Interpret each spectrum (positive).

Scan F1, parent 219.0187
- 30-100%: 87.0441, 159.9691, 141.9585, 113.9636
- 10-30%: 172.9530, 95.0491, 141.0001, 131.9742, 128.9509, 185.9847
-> Reads as inorganic or metal-containing ion. Confidence 0.65. Retention time: 8.7 min.

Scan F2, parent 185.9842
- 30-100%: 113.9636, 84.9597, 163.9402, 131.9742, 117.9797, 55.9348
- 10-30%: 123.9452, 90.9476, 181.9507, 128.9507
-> Reads as inorganic or metal-containing ion. Confidence 0.80. Retention time: 8.7 min.

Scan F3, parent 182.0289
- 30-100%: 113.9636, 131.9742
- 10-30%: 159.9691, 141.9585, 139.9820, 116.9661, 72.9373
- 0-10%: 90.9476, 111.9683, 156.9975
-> Reads as inorganic or metal-containing ion. Confidence 0.80. Retention time: 8.8 min.

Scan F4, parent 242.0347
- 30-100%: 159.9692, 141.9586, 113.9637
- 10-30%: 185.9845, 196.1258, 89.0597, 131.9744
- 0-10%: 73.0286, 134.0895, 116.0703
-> Reads as inorganic or metal-containing ion. Confidence 0.80. Retention time: 9.2 min.

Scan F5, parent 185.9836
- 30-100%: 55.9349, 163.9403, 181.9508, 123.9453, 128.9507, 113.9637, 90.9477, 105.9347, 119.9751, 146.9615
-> Reads as inorganic or metal-containing ion. Confidence 0.80. Retention time: 9.3 min.

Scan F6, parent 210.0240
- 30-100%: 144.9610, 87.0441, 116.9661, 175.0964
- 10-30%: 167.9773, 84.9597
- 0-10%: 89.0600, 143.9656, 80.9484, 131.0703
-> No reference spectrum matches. No formula scored well. Precursor loses C3H6 to 167.9773. Retention time: 9.3 min.

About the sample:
Source given for the study: environmental samples
MS platform: Q Exactive
Preparation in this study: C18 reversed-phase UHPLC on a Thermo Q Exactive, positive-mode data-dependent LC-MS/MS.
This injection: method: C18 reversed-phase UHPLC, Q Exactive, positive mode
Study: EMP 500 Metabolomics
